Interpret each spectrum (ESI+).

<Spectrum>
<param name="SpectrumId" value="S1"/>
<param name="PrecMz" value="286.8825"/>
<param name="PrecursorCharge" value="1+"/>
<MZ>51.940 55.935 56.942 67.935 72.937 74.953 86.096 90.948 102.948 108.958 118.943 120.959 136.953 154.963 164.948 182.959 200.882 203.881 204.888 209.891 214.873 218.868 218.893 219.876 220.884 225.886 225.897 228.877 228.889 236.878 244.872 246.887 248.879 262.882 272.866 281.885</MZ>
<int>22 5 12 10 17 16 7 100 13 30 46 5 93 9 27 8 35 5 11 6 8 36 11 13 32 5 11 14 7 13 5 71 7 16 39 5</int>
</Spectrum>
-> Likely inorganic or metal-containing ion. It comes off at 773 s. CE 40.

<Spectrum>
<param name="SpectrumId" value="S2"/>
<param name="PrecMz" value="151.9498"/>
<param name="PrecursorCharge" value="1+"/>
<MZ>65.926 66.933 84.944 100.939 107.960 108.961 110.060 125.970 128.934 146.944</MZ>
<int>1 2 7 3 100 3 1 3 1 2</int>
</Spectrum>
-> Likely inorganic or metal-containing ion. It comes off at 772 s. CE 40.

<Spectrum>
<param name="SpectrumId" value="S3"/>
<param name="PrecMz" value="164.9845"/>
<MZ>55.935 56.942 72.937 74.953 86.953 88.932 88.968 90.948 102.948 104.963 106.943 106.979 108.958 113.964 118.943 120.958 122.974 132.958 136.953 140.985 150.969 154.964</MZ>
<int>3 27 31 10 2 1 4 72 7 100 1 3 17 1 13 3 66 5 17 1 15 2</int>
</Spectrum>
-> Likely inorganic or metal-containing ion. It comes off at 772 s. CE 40.

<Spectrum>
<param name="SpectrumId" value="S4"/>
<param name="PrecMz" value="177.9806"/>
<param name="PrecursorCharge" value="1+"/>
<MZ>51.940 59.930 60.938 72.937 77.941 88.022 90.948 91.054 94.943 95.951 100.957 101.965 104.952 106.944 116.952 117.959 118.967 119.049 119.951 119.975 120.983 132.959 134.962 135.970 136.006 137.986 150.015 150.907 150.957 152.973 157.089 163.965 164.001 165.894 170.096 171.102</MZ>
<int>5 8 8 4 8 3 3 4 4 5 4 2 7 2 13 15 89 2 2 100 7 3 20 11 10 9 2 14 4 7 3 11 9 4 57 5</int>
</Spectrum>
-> Losses from the precursor: C2H2O to 135.970, C2H4O2 to 117.959. No confident formula. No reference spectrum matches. It comes off at 772 s. CE 40.

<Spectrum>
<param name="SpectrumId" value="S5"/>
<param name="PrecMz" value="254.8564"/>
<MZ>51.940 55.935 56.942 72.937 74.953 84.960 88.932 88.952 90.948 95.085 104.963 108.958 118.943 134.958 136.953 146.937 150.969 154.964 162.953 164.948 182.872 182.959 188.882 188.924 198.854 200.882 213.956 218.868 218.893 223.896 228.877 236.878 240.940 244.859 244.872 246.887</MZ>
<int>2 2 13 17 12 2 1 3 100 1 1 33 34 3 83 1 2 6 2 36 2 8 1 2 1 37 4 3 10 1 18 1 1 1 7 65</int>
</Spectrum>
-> Likely inorganic or metal-containing ion. It comes off at 773 s. CE 40.

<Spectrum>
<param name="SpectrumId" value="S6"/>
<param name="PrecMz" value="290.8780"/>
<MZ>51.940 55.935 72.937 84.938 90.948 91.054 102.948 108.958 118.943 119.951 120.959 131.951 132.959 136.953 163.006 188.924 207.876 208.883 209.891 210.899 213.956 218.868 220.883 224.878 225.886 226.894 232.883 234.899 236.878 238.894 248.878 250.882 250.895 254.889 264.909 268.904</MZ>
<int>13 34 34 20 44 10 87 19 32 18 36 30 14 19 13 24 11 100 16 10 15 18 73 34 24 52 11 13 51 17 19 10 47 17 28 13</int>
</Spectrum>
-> Likely inorganic or metal-containing ion. The spectrum may be mixed. It comes off at 773 s. CE 40.

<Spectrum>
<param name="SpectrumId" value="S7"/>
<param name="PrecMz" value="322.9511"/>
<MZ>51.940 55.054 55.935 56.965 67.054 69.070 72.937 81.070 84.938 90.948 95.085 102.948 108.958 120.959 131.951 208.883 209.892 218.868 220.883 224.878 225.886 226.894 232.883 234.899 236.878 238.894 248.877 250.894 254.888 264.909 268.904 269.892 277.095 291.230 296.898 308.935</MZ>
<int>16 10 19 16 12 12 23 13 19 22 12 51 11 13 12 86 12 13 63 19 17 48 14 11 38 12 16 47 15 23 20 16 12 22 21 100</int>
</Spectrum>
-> Likely inorganic or metal-containing ion. It comes off at 772 s. CE 40.

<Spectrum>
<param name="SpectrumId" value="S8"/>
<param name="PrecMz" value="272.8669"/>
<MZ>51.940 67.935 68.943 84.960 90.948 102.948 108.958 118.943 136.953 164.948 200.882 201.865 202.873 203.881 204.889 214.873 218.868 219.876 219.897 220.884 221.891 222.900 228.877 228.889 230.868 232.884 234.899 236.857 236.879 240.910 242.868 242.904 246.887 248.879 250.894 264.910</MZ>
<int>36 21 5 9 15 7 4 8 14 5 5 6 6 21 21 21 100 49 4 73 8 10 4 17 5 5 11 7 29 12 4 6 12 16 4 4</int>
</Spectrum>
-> Likely inorganic or metal-containing ion. It comes off at 773 s. CE 40.

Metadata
Source: Homo sapiens
Instrument: Thermo Q Exactive HF-X Orbitrap
This injection: treatment: beta-glucan; method: reversed phase C18, positive mode; material: monocytes (cultured cells); chromatography: Reversed phase; ACQUITY UPLC BEH C18 (100 x 2.1mm,1.7um); sample source: Cultured cells
Project: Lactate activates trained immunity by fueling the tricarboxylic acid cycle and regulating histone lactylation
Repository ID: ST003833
